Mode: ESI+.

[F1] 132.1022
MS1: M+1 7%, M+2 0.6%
87.0999:57;
86.0965:999 "C5H12N+";
84.0811:27
ID: [M+H]+ of C6H13NO2; a weak lead is Leucine, CC(C)CC(N)C(=O)O or something close to it. Likely class: Carboxylic acids and derivatives. RT 9.3 min. Collision energy 20.
Chance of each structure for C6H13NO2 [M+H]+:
0.60 Leucine, CC(C)CC(N)C(=O)O
0.09 Isoleucine, CCC(C)C(N)C(=O)O
0.31 none of these

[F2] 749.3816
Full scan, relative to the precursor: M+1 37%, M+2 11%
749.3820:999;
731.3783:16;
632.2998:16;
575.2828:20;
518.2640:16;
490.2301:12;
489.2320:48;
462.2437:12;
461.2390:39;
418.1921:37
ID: No confident formula. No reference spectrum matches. RT 9.5 min. Collision energy 20.

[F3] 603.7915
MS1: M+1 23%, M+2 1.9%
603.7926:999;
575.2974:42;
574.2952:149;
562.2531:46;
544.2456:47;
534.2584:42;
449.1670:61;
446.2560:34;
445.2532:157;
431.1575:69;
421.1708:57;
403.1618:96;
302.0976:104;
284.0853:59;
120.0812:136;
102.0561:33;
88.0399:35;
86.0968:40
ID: By mass alone: 102.0561 C4H8NO2+, 88.0399 C3H6NO2+, 86.0968 C5H12N+. Possible markers: 86.0968 (leucine or isoleucine immonium). No confident formula. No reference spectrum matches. RT 9.6 min. Collision energy 20.

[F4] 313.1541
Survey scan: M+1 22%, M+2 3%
313.1543:61 "precursor";
296.3288:21;
202.1806:87;
166.0874:38;
136.0500:22;
132.1026:143 "C6H14NO2+";
132.0662:34;
121.0842:96;
120.0814:999 "C8H10N+";
86.0961:106 "C5H12N+";
85.0282:214 "C4H5O2+"
ID: Likely Phe-Phe, NC(Cc1ccccc1)C(=O)NC(Cc1ccccc1)C(=O)O or a close isomer (C18H20N2O3, [M+H]+). Likely class: Carboxylic acids and derivatives. RT 9.6 min. Collision energy 20.
Chance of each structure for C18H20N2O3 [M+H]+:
0.86 Phe-Phe, NC(Cc1ccccc1)C(=O)NC(Cc1ccccc1)C(=O)O
0.14 none of these

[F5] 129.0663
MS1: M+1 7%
129.0665:110 "precursor";
115.0503:51 "C4H7N2O2+";
114.0671:47;
90.0552:999 "C3H8NO2+";
87.0793:25;
87.0552:64 "C3H7N2O+";
86.0957:53;
86.0604:148 "C4H8NO+";
84.0642:28;
83.0605:633 "C4H7N2+";
68.0496:116 "C4H6N+"
ID: C5H9N2O2+; most likely C5H8N2O2 as [M+H]+. No structure assigned. Likely class: Carboxylic acids and derivatives. RT 9.7 min. Collision energy 20.
Chance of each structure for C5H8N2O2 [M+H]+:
0.07 2-Amino-4-cyanobutanoic acid, N#CCCC(N)C(=O)O
0.04 3-methyl-4,5-dihydro-1H-pyrazole-5-carboxylic acid, CC1=NNC(C(=O)O)C1
0.04 1,4,5,6-tetrahydropyridazine-6-carboxylic acid, O=C(O)C1CCC=NN1
0.85 none of these

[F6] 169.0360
169.0367:999 "precursor";
152.0091:355;
124.0881:399;
98.0354:234 "C3H4N3O+";
96.0192:353 "C3H2N3O+";
70.0400:252
ID: The ion is C5H5N4O3+. RT 9.9 min. Collision energy 20.

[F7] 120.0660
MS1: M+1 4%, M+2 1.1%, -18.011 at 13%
120.0662:47 "precursor";
118.0883:36;
102.0547:151 "C4H8NO2+";
84.0444:80 "C4H6NO+";
75.0633:48;
74.0598:999 "C3H8NO+"
ID: [M+H]+ of C4H9NO3; best candidate, uncertain: threonine, CC(O)C(N)C(=O)O. Likely class: Carboxylic acids and derivatives. RT 10.0 min. Collision energy 20.
Chance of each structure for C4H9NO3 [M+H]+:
0.64 threonine, CC(O)C(N)C(=O)O
0.36 none of these

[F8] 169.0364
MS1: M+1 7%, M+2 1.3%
169.0365:999 "precursor";
152.0098:263;
141.0414:437 "C4H5N4O2+";
126.0303:201 "C4H4N3O2+";
124.0869:282;
124.0144:63 "C4H2N3O2+";
109.0768:68;
98.0350:121 "C3H4N3O+";
96.0674:86;
96.0192:397 "C3H2N3O+";
95.0608:130;
70.0404:241;
69.0081:145 "C2HN2O+"
ID: [M+H]+ of C5H4N4O3; best candidate, uncertain: Uric acid, O=c1[nH]c(=O)c2[nH]c(O)nc2[nH]1. Likely class: Imidazopyrimidines. This scan alone may not settle the call. RT 10.0 min. Collision energy 20.
Chance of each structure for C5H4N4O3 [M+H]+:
0.66 Uric acid, O=c1[nH]c(=O)c2[nH]c(O)nc2[nH]1
0.06 2,4-dihydro-1H-pyrazolo[4,3-d]pyrimidine-3,5,7-trione, O=c1[nH]c(=O)c2[nH][nH]c(=O)c2[nH]1
0.05 5-amino-3,6-dihydro-[1,3]oxazolo[4,5-d]pyrimidine-2,7-dione, Nc1nc2[nH]c(=O)oc2c(=O)[nH]1
0.04 3-hydroxy-7,9-dihydropurine-2,8-dione, O=c1[nH]c2cnc(=O)n(O)c2[nH]1
0.19 none of these

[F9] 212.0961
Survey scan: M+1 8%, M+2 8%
212.0955:999 "precursor";
197.0967:220;
123.0116:192 "C3H7O3S+";
90.0914:269 "C4H12NO+";
72.0801:183 "C4H10N+"
ID: Tentative composition C7H18NO4S+. Likely class: Organic sulfonic acids and derivatives. RT 10.0 min. Collision energy 20.
Chance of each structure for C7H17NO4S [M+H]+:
0.45 C[N+](C)(CCO)CCCS(=O)(=O)[O-]
0.55 none of these

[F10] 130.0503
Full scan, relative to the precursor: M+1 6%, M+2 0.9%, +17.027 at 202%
130.0512:88 "precursor";
86.0967:42;
85.0488:46;
84.0442:999 "C4H6NO+";
83.0606:47;
72.0812:41
ID: C5H8NO3+; most likely C5H7NO3 as [M+H]+. No structure assigned. RT 10.1 min. Collision energy 20.
Chance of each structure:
0.18 Pyroglutamic acid, O=C1CCC(C(=O)O)N1 as [M+H]+
0.06 3,4-dihydro-2H-1,4-oxazine-3-carboxylic acid, O=C(O)C1COC=CN1 as [M+H]+
0.05 4-hydroxy-2,3-dihydro-1H-pyrrole-2-carboxylic acid, O=C(O)C1CC(O)=CN1 as [M+H]+
0.05 glutamic acid, NC(CCC(=O)O)C(=O)O as [M+H-H2O]+
0.66 none of these

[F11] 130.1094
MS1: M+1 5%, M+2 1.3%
130.1101:301 "precursor";
116.0347:62;
113.0827:90 "C4H9N4+";
88.0867:195 "C3H10N3+";
88.0398:54;
87.0554:238;
85.0505:229;
84.0443:365;
74.0237:930;
72.0635:41;
71.0604:999 "C3H7N2+";
70.0288:78;
68.0243:103
ID: C4H12N5+; most likely C4H11N5 as [M+H]+. No structure assigned. Likely class: Organonitrogen compounds. RT 10.5 min. Collision energy 20.

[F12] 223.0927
144.0663:641 "C6H10NO3+";
126.0563:511 "C6H8NO2+";
97.0286:999 "C5H5O2+";
85.0276:763 "C4H5O2+"
ID: Tentative composition C7H15N2O6+. Likely class: Organooxygen compounds. RT 10.5 min. Collision energy 20.
Chance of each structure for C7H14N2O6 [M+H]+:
0.23 NC(=O)NC1OC(CO)C(O)C(O)C1O
0.77 none of these

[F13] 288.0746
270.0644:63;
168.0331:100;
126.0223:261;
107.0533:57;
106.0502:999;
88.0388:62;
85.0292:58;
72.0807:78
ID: Precursor loses C6H10O5 to 126.0223. Ranked ion formulas (unconfirmed): C8H18NO8S+ (100% of fragment height). The first would be C8H17NO8S as [M+H]+. Assuming C8H18NO8S+: fragments: 270.0644 C8H16NO7S+, 168.0331 C4H10NO4S+, 126.0223 C2H8NO3S+, 106.0502 C3H8NO3+, 88.0388 C3H6NO2+, 85.0292 C4H5O2+, 72.0807 C4H10N+. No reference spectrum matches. RT 10.6 min. Collision energy 20.

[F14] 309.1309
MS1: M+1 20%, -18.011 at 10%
309.1302:390 "precursor";
291.1191:695 "C11H19N2O7+";
274.1113:188;
273.1086:999 "C11H17N2O6+";
238.0701:153 "C11H12NO5+";
225.0863:388 "C10H13N2O4+";
208.0602:295 "C10H10NO4+";
192.0660:155 "C10H10NO3+";
162.0556:128 "C9H8NO2+";
142.0510:194 "C6H8NO3+";
130.0510:878 "C5H8NO3+";
97.0286:494 "C5H5O2+";
85.0275:141 "C4H5O2+";
84.0451:201 "C4H6NO+";
81.0330:163 "C5H5O+"
ID: C11H21N2O8+; most likely C11H20N2O8 as [M+H]+. No structure assigned. RT 11.0 min. Collision energy 20.

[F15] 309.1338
291.1183:521 "C11H19N2O7+";
273.1089:999 "C11H17N2O6+";
225.0880:267 "C10H13N2O4+";
208.0592:409 "C10H10NO4+";
147.0788:188;
130.0504:870 "C5H8NO3+";
97.0283:708 "C5H5O2+"
ID: C11H21N2O8+; most likely C11H20N2O8 as [M+H]+. No structure assigned. RT 11.1 min. Collision energy 20.

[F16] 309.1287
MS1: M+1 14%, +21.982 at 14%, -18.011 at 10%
309.1299:440 "precursor";
291.1191:565 "C11H19N2O7+";
273.1066:999 "C11H17N2O6+";
208.0611:401 "C10H10NO4+";
130.0506:784 "C5H8NO3+";
97.0285:439 "C5H5O2+"
ID: Tentative composition C11H21N2O8+. This scan alone may not settle the call. RT 11.2 min. Collision energy 20.

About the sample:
Organism or sample type: Homo sapiens
Instrument: Bruker Impact II QqTOF
Study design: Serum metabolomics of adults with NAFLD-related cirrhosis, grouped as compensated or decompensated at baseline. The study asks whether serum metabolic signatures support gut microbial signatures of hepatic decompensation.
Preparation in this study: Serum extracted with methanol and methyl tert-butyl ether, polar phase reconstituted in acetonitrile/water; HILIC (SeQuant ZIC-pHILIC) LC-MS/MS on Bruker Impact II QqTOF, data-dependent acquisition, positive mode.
This injection: clinical group: compensated NAFLD-related cirrhosis; material: serum; method: HILIC; SeQuant ZIC-pHILIC Column; Bruker Impact II QqTOF; chromatography: HILIC; SeQuant ZIC-pHILIC Column
Dataset: Cirrhosis-related metabolomics study
Accession: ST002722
